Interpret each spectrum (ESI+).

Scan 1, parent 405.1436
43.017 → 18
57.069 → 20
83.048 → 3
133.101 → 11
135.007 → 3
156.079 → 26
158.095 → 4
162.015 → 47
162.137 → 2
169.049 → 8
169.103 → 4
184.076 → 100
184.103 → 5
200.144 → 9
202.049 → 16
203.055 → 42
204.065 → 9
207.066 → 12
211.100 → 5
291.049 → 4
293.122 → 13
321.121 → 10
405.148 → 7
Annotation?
By mass alone: 133.101 C10H13+, 57.069 C4H9+, 43.017 C2H3O+. Ranked ion formulas (unconfirmed): C21H22N2NaO5+ (score 0.48, explains 95%). RT = 5.4 min

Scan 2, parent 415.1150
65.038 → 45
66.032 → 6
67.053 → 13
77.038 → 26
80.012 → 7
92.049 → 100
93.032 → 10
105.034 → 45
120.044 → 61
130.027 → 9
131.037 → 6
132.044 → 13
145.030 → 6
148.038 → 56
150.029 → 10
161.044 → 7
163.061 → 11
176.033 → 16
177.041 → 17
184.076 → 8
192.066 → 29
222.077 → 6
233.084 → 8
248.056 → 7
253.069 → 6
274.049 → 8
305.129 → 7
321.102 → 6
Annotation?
By mass alone: 150.029 C6H4N3O2+, 92.049 C6H6N+, 77.038 C6H5+, 65.038 C5H5+. Ranked ion formulas (unconfirmed): C20H19N2O8+ (score 0.24, explains 97%). RT = 5.3 min

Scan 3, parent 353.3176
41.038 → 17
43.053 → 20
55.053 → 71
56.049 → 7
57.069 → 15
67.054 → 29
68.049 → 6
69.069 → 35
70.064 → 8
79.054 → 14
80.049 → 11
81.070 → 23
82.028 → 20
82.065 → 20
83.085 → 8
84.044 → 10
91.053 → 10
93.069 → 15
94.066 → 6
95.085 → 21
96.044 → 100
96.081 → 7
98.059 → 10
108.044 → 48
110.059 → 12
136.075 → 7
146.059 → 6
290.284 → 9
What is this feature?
Ion C21H41N2O2+, likely [M+H]+ of C21H40N2O2; structure open. A better scan would help confirm this. Estimated probability 0.87. RT = 5.3 min.
Peak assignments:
  290.284 = C20H36N+
  136.075 = C8H10NO+
  110.059 = C6H8NO+
  108.044 = C6H6NO+
  98.059 = C5H8NO+
  96.081 = C6H10N+
  96.044 = C5H6NO+
  95.085 = C7H11+
  94.066 = C6H8N+
  93.069 = C7H9+
  91.053 = C7H7+
  84.044 = C4H6NO+
  83.085 = C6H11+
  82.065 = C5H8N+
  82.028 = C4H4NO+
  81.070 = C6H9+
  80.049 = C5H6N+
  79.054 = C6H7+
  70.064 = C4H8N+
  69.069 = C5H9+
  68.049 = C4H6N+
  67.054 = C5H7+
  57.069 = C4H9+
  56.049 = C3H6N+
  55.053 = C4H7+
  43.053 = C3H7+
  41.038 = C3H5+

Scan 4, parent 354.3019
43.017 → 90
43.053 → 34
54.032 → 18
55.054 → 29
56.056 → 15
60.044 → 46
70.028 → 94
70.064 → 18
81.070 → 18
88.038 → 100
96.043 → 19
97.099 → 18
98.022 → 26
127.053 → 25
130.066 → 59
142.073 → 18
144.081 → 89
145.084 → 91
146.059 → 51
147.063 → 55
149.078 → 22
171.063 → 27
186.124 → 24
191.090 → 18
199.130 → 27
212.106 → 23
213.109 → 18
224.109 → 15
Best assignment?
Ion formula probably C21H40NO3+. Estimated probability 0.55. RT = 5.6 min.
Peak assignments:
  144.081 = C10H10N+
  130.066 = C9H8N+
  127.053 = C10H7+
  96.043 = C5H6NO+
  88.038 = C3H6NO2+
  81.070 = C6H9+
  70.064 = C4H8N+
  70.028 = C3H4NO+
  60.044 = C2H6NO+
  55.054 = C4H7+
  43.017 = C2H3O+

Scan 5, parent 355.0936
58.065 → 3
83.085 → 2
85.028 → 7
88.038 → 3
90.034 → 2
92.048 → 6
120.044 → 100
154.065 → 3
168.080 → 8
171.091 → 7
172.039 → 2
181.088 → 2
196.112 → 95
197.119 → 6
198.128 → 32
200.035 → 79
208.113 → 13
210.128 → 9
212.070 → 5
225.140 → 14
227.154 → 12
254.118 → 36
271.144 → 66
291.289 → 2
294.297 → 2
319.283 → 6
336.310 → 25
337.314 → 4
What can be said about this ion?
Ion formula probably C18H15N2O6+. A better scan would help confirm this. RT = 5.3 min

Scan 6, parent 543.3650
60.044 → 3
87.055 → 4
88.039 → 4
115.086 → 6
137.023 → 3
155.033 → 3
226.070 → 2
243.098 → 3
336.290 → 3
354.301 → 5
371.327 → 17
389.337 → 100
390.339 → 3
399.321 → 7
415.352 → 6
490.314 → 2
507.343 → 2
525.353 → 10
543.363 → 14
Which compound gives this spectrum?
Ranked ion formulas (unconfirmed): C28H51N2O8+ (score 0.56, explains 97%). If right, neutral C28H50N2O8, [M+H]+. Assuming C28H51N2O8+: main product ions: 525.353 C28H49N2O7+, 415.352 C23H47N2O4+, 399.321 C22H43N2O4+, 389.337 C21H45N2O4+, 371.327 C21H43N2O3+, 354.301 C21H40NO3+, 115.086 C5H11N2O+, 88.039 C3H6NO2+, 87.055 C3H7N2O+. RT = 5.5 min

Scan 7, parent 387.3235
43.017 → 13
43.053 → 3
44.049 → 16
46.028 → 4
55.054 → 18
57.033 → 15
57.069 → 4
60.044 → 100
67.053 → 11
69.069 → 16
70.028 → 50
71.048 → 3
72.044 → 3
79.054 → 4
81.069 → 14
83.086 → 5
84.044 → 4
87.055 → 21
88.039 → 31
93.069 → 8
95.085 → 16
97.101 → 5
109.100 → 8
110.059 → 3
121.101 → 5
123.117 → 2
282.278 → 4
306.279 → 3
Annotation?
Ion formula probably C21H43N2O4+. Estimated probability 0.53. RT = 5.5 min.
Peak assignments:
  121.101 = C9H13+
  109.100 = C8H13+
  97.101 = C7H13+
  95.085 = C7H11+
  93.069 = C7H9+
  88.039 = C3H6NO2+
  87.055 = C3H7N2O+
  83.086 = C6H11+
  81.069 = C6H9+
  79.054 = C6H7+
  70.028 = C3H4NO+
  69.069 = C5H9+
  67.053 = C5H7+
  60.044 = C2H6NO+
  57.033 = C3H5O+
  55.054 = C4H7+
  46.028 = CH4NO+
  44.049 = C2H6N+
  43.017 = C2H3O+

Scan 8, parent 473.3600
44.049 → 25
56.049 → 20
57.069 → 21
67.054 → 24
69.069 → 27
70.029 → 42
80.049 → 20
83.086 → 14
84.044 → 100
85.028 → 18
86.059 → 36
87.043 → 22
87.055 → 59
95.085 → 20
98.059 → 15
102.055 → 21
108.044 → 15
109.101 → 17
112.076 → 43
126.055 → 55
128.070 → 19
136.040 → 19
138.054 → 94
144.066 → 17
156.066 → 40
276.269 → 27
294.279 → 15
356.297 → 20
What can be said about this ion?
Ion formula probably C25H49N2O6+. Estimated probability 0.70. RT = 5.5 min.
Peak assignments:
  294.279 = C19H36NO+
  276.269 = C19H34N+
  156.066 = C7H10NO3+
  144.066 = C6H10NO3+
  138.054 = C7H8NO2+
  128.070 = C6H10NO2+
  126.055 = C6H8NO2+
  112.076 = C6H10NO+
  109.101 = C8H13+
  108.044 = C6H6NO+
  102.055 = C4H8NO2+
  98.059 = C5H8NO+
  95.085 = C7H11+
  87.055 = C3H7N2O+
  87.043 = C4H7O2+
  86.059 = C4H8NO+
  85.028 = C4H5O2+
  84.044 = C4H6NO+
  83.086 = C6H11+
  80.049 = C5H6N+
  70.029 = C3H4NO+
  69.069 = C5H9+
  67.054 = C5H7+
  57.069 = C4H9+
  56.049 = C3H6N+
  44.049 = C2H6N+

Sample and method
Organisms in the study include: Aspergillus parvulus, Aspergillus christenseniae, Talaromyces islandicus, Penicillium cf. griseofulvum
Mass spectrometer: 6545 Q-TOF LC/MS
Dataset: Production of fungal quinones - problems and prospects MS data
